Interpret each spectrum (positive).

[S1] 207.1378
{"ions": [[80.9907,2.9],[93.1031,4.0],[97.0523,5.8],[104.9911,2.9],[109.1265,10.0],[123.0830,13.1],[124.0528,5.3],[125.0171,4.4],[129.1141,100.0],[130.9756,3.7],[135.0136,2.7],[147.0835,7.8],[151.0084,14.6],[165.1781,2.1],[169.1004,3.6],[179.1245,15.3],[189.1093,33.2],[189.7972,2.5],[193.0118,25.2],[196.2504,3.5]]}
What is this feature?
Ion formula C13H19O2+; adduct and structure open. This scan alone may not settle the call. Some main peaks are unassigned, so the spectrum may be mixed. Retention time: 11.3 min.

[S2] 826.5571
{"ions": [[120.9658,14.1],[124.0371,5.8,"C4H7NNaO2+"],[148.8839,3.7],[184.9736,3.2],[206.9317,3.7],[207.9980,10.2,"C3H8NNaO6P+"],[208.2464,3.1],[222.0136,100.0,"C4H10NNaO6P+"],[341.3043,8.8,"C21H41O3+"],[393.0583,3.6],[447.9780,3.6],[481.2921,3.7],[549.2895,3.4],[605.5496,30.4],[627.5319,46.1],[725.5153,10.8],[826.5536,7.2,"precursor"]]}
Identity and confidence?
Tentative composition C43H82NNaO10P+. (p = 0.66). Retention time: 11.9 min.
Candidates for C43H82NO10P [M+Na]+, with the chance of each: CCCCCCCCC=CCCCCCCCC(=O)OC(COC(=O)CCCCCCCCCCCCCCCCC)COP(=O)(O)OCCNCC(=O)O, p=0.07 | PT(18:0/18:1(9Z)), CCCCCCCCC=CCCCCCCCC(=O)OC(COC(=O)CCCCCCCCCCCCCCCCC)COP(=O)(O)OC(C)C(N)C(=O)O, p=0.06 | other, p=0.87

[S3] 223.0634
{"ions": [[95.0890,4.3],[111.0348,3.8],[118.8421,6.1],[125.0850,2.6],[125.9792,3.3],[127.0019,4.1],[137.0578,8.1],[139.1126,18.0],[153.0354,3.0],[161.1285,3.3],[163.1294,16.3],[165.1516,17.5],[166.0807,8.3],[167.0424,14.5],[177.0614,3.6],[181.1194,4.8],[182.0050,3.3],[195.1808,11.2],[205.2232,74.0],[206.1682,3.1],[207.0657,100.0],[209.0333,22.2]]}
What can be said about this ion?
Reads as siloxane background ion. This scan alone may not settle the call. (p = 0.93). Retention time: 11.8 min.

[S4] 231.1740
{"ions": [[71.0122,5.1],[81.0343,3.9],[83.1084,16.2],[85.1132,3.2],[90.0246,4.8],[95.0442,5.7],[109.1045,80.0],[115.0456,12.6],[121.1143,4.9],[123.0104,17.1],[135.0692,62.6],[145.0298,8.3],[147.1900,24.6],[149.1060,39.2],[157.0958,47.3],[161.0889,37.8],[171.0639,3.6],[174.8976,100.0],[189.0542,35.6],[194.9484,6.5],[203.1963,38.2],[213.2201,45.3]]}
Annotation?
Ion formula C16H23O+; adduct and structure open. This scan alone may not settle the call. Some main peaks are unassigned, so the spectrum may be mixed. Retention time: 11.5 min.

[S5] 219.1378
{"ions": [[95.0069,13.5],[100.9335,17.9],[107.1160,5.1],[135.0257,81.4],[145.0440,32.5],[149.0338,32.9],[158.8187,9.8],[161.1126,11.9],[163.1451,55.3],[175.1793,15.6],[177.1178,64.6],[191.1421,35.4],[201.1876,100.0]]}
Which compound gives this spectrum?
Ion formula C14H19O2+; adduct and structure open. This scan alone may not settle the call. Some main peaks are unassigned, so the spectrum may be mixed. Retention time: 12.0 min.

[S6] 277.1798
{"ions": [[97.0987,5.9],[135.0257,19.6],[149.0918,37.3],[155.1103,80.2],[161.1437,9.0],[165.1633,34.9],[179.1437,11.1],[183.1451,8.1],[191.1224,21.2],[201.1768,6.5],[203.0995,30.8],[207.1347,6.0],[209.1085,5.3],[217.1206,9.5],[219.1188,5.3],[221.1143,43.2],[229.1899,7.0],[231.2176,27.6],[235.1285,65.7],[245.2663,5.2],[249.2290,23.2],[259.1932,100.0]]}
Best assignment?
Ion formula C17H25O3+; adduct and structure open. This scan alone may not settle the call. Some main peaks are unassigned, so the spectrum may be mixed. Retention time: 12.1 min.

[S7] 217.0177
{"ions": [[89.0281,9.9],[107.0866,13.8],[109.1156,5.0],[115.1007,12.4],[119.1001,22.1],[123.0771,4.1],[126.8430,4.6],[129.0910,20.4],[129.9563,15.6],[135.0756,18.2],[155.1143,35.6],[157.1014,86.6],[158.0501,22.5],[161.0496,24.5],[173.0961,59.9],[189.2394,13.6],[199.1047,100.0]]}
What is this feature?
Unknown. Retention time: 12.0 min.

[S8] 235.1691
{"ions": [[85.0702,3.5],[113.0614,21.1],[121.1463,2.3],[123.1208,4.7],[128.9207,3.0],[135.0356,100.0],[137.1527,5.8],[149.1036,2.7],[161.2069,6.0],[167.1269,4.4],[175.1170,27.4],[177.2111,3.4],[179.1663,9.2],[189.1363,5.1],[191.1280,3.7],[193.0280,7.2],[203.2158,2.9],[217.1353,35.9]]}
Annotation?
Ion formula C15H23O2+; adduct and structure open. This scan alone may not settle the call. Some main peaks are unassigned, so the spectrum may be mixed. Retention time: 11.4 min.

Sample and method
Species: Homo sapiens
Instrument: LTQ Orbitrap Velos
Run details: material: Calu-3 2B4 cells; time: 0 hours; method: lipidomics, positive mode; treatment: mock infection
Title: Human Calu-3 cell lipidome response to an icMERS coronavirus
